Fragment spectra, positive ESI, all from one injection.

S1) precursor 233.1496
strong (>30%): 74.060 [C3H8NO+ loss of C7H13NO3] 132.102 [C6H14NO2+ loss of C4H7NO2]
medium (5-30%): 56.050 [C3H6N+ loss of C7H15NO4] 86.097 [C5H12N+ loss of C5H9NO4] 101.071 [C4H9N2O+ loss of C6H12O3] 187.145 [C9H19N2O2+ loss of CH2O2] 193.931 215.139 [C10H19N2O3+ loss of H2O] 233.149 [C10H21N2O4+ precursor]
weak (<5%): 100.076 [C5H10NO+ loss of C5H11NO3]
C10H21N2O4+; most likely C10H20N2O4 as [M+H]+. No structure assigned. Retention 32 s.
Possible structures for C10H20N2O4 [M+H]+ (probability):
  Threonylleucine, CC(C)CC(NC(=O)C(N)C(C)O)C(=O)O 30%
  Thr-Ile, CCC(C)C(NC(=O)C(N)C(C)O)C(=O)O 10%
  other 60%

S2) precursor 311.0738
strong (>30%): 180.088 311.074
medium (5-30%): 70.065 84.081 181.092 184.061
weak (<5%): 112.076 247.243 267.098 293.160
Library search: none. No confident formula. Low-mass fragments fit 84.081 C5H10N+, 70.065 C4H8N+. Retention 38 s.

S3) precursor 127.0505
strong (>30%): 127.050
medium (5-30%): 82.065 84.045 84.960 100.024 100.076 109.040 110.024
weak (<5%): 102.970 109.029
[M+H]+ of C5H6N2O2, probably Thymine, Cc1cnc(O)nc1O. Retention 30 s.

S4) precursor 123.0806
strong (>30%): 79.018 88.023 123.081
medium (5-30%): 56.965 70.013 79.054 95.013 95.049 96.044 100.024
C8H11O+; most likely C8H10O as [M+H]+. No structure assigned. Retention 38 s.

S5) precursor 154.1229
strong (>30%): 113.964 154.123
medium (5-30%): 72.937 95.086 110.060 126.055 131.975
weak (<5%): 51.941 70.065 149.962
Ion formula probably C9H16NO+. A better scan would help confirm this. Retention 36 s.

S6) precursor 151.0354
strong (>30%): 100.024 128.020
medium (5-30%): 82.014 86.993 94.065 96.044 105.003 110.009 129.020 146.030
Probably not a sample metabolite as such: magnesium adduct ion, MgC5H7N2O2+. Retention 36 s.

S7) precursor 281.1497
strong (>30%): 72.081 [C4H10N+] 136.076 [C8H10NO+ loss of C6H11NO3] 264.171
medium (5-30%): 81.045 [C4H5N2+] 107.060 [C6H7N2+ loss of C8H14O4] 124.087 125.071 [C6H9N2O+ loss of C8H12O3] 137.079 142.098 281.149 [C14H21N2O4+ precursor]
[M+H]+ of C14H20N2O4; a weak lead is Val-Tyr, CC(C)C(N)C(=O)NC(Cc1ccc(O)cc1)C(=O)O or something close to it. Retention 36 s.
Possible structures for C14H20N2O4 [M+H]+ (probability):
  Val-Tyr, CC(C)C(N)C(=O)NC(Cc1ccc(O)cc1)C(=O)O 21%
  Tyrosyl-Valine, CC(C)C(NC(=O)C(N)Cc1ccc(O)cc1)C(=O)O 5%
  other 74%

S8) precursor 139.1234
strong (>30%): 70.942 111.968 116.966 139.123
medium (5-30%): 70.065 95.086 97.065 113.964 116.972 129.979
The ion is C8H15N2+. A better scan would help confirm this. Much of the strong signal is not assigned to this ion. Retention 43 s.

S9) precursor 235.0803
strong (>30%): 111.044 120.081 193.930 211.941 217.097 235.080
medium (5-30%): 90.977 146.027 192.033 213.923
The ion is C8H12N4NaO3+. This ion alone may not settle the call. Retention 39 s.

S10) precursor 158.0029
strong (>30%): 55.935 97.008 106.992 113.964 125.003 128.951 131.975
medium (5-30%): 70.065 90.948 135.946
Likely inorganic or metal-containing ion. Retention 29 s.

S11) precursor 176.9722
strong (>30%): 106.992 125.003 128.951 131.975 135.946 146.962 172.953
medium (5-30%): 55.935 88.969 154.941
Likely inorganic or metal-containing ion. Retention 46 s.

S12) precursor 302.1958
strong (>30%): 102.091 [C5H12NO+] 302.196 [C15H28NO5+ precursor]
medium (5-30%): 81.070 [C6H9+] 86.097 [C5H12N+] 123.117 [C9H15+ loss of C6H13NO5] 158.118 [C8H16NO2+ loss of C7H12O3] 159.113 185.166 187.108
weak (<5%): 62.061 [C2H8NO+]
Tentatively CC1(C)CC(OC(=O)CCC(=O)O)CC(C)(C)N1CCO (C15H27NO5, [M+H]+). Retention 45 s.
Possible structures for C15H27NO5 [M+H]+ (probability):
  CC1(C)CC(OC(=O)CCC(=O)O)CC(C)(C)N1CCO 62%
  CC1(C)CC(O)CC(C)(C)N1CCOC(=O)CCC(=O)O 5%
  CCON1C(C)(C)CC(OC(=O)CCC(=O)O)CC1(C)C 4%
  CC(O)N1C(C)(C)CC(OC(=O)CCC(=O)O)CC1(C)C 3%
  other 26%

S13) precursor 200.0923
strong (>30%): 164.071 [C9H10NO2+ loss of 2 H2O] 165.055 [C9H9O3+ loss of H2O + NH3] 182.082 [C9H12NO3+ loss of H2O] 183.066 [C9H11O4+ loss of NH3] 184.097 200.092 [C9H14NO4+ precursor]
medium (5-30%): 121.065 [C8H9O+ loss of CH5NO3] 122.060 [C7H8NO+ loss of C2H6O3] 128.951 136.076 [C8H10NO+ loss of CH2O2 + H2O]
C9H14NO4+; most likely C9H13NO4 as [M+H]+. No structure assigned. Retention 31 s.

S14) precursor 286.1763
strong (>30%): 70.065 [C4H8N+] 86.097 [C5H12N+] 112.051 [C4H6N3O+ loss of C9H18O3] 141.103 [C7H13N2O+ loss of C6H11NO3] 154.061 [C6H8N3O2+ loss of C7H16O2] 215.139 [C10H19N2O3+ loss of C3H5NO]
medium (5-30%): 84.081 [C5H10N+] 130.087 [C6H12NO2+ loss of C7H12N2O2] 169.097 [C8H13N2O2+ loss of C5H11NO2] 286.177 [C13H24N3O4+ precursor]
C13H24N3O4+; most likely C13H23N3O4 as [M+H]+. No structure assigned. Retention 33 s.
Possible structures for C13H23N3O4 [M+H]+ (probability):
  Leu-Pro-Gly, CC(C)CC(N)C(=O)N1CCCC1C(=O)NCC(=O)O 6%
  CCCC(NC(=O)C1CCCN1C(=O)C(C)N)C(=O)O (in silico) 4%
  Ala-Pro-Val, CC(N)C(=O)N1CCCC1C(=O)NC(C(=O)O)C(C)C 3%
  other 87%

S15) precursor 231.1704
strong (>30%): 86.097 [C5H12N+ loss of C6H11NO3]
medium (5-30%): 69.070 [C5H9+ loss of C6H14N2O3] 74.060 [C3H8NO+ loss of C8H15NO2] 85.028 [C4H5O2+ loss of C7H18N2O]
weak (<5%): 87.100 118.086 132.102 173.081 185.093 231.170 [C11H23N2O3+ precursor]
[M+H]+ of C11H22N2O3; a weak lead is H-Ile-Val-OH, CCC(C)C(N)C(=O)NC(C(=O)O)C(C)C or something close to it. Retention 39 s.
Possible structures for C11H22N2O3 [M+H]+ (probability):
  H-Ile-Val-OH, CCC(C)C(N)C(=O)NC(C(=O)O)C(C)C 50%
  Leucylvaline, CC(C)CC(N)C(=O)NC(C(=O)O)C(C)C 6%
  other 44%

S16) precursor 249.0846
strong (>30%): 249.085 [C10H14N2NaO4+ precursor]
medium (5-30%): 72.081 [C4H10N+ loss of C6H4NNaO4] 81.034 [C5H5O+ loss of C5H9N2NaO3] 101.060 [C5H9O2+ loss of C5H5N2NaO2] 137.046 150.092 [C9H12NO+ loss of CH2NNaO3] 184.043 226.923
weak (<5%): 83.049 [C5H7O+ loss of C5H7N2NaO3] 126.055 [C6H8NO2+ loss of C4H6NNaO2]
C10H14N2NaO4+; most likely C10H14N2O4 as [M+Na]+. No structure assigned. This ion alone may not settle the call. Retention 34 s.

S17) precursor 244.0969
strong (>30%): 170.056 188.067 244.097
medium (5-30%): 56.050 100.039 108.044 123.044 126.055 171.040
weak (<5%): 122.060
Ion formula probably C14H14NO3+. This spectrum alone may not be enough to confirm it. Much of the strong signal is not assigned to this ion. Retention 40 s.

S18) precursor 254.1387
strong (>30%): 154.087 [C8H12NO2+ loss of C5H8O2] 192.066 [C10H10NO3+ loss of C3H10O] 238.071 254.139 [C13H20NO4+ precursor]
medium (5-30%): 101.060 [C5H9O2+ loss of C8H11NO2] 136.076 [C8H10NO+ loss of C5H10O3] 154.050 [C7H8NO3+ loss of C6H12O] 182.082 [C9H12NO3+ loss of C4H8O] 236.092 236.128 [C13H18NO3+ loss of H2O]
Ion formula probably C13H20NO4+. Retention 32 s.

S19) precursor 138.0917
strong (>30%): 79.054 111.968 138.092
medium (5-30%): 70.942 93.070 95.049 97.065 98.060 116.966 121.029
Ion formula probably C8H12NO+. A better scan would help confirm this. Retention 32 s.

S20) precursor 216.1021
strong (>30%): 121.065 [C8H9O+ loss of C5H5NO] 198.113
medium (5-30%): 96.044 [C5H6NO+ loss of C8H8O] 122.068 125.023 138.092 152.107 180.102 199.116 216.102 [C13H14NO2+ precursor]
Ion formula probably C13H14NO2+. Retention 46 s.

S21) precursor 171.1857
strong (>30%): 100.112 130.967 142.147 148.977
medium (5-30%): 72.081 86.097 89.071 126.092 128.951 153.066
C10H23N2+; most likely C10H22N2 as [M+H]+. No structure assigned. Much of the strong signal is not assigned to this ion. Retention 32 s.

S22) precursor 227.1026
strong (>30%): 70.065 [C4H8N+ loss of C6H7NO4] 113.964 181.097 [C9H13N2O2+ loss of CH2O2] 209.092 [C10H13N2O3+ loss of H2O]
medium (5-30%): 84.045 [C4H6NO+ loss of C6H9NO3] 158.974 192.102 204.980 210.113 227.102 [C10H15N2O4+ precursor]
[M+H]+ of C10H14N2O4; probably Cyclo(Pro-Glu), O=C(O)CCC1NC(=O)C2CCCN2C1=O or a near isomer. Retention 30 s.
Possible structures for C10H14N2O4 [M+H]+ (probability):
  Cyclo(Pro-Glu), O=C(O)CCC1NC(=O)C2CCCN2C1=O 73%
  other 27%

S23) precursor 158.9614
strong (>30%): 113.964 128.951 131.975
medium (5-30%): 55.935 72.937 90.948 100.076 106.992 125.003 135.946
Likely inorganic or metal-containing ion. Retention 41 s.

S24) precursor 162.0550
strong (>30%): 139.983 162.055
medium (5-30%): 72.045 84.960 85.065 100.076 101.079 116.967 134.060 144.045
Ion formula probably C9H8NO2+. Retention 32 s.

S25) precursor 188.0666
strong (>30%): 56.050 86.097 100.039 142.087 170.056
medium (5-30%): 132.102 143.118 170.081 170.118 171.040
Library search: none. No confident formula. Neutral losses: NH3 to 171.040, H2O to 170.056. Low-mass fragments fit 171.040 C6H7N2O4+, 170.056 C6H8N3O3+, 100.039 C4H6NO2+, 56.050 C3H6N+. Retention 41 s.

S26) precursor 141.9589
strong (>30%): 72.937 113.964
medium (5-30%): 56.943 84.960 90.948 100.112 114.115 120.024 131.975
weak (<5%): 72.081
Likely inorganic or metal-containing ion. Retention 31 s.

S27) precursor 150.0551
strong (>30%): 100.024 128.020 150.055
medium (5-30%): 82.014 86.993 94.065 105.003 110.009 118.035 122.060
Ion formula probably C8H8NO2+. A better scan would help confirm this. Much of the strong signal is not assigned to this ion. Retention 37 s.

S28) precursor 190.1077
strong (>30%): 144.102 [C7H14NO2+ loss of CH2O2] 144.139 154.086 [C8H12NO2+ loss of 2 H2O] 172.097 [C8H14NO3+ loss of H2O]
medium (5-30%): 84.081 [C5H10N+ loss of C3H6O4] 85.065 [C5H9O+ loss of C3H7NO3] 86.060 [C4H8NO+ loss of C4H8O3] 100.076 [C5H10NO+ loss of C3H6O3] 102.091 [C5H12NO+ loss of C3H4O3] 126.128
The ion is C8H16NO4+. Retention 29 s.

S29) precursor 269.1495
strong (>30%): 269.150 [C13H21N2O4+ precursor]
medium (5-30%): 69.045 [C3H5N2+] 70.065 [C4H8N+ loss of C9H13NO4] 101.060 [C5H9O2+ loss of C8H12N2O2] 153.041 169.097 [C8H13N2O2+ loss of C5H8O2] 251.102
weak (<5%): 62.982 209.092 [C10H13N2O3+ loss of C3H8O] 253.118 [C12H17N2O4+ loss of CH4]
C13H21N2O4+; most likely C13H20N2O4 as [M+H]+. No structure assigned. A better scan would help confirm this. Retention 33 s.

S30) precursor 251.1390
strong (>30%): 145.097 [C6H13N2O2+ loss of C7H6O] 251.139 [C13H19N2O3+ precursor]
medium (5-30%): 100.076 [C5H10NO+ loss of C8H9NO2] 101.060 [C5H9O2+ loss of C8H10N2O] 107.049 [C7H7O+ loss of C6H12N2O2] 152.071 [C8H10NO2+ loss of C5H9NO] 187.112 206.081 [C11H12NO3+ loss of C2H7N] 234.112 [C13H16NO3+ loss of NH3] 234.149
Ion formula probably C13H19N2O3+. Retention 42 s.
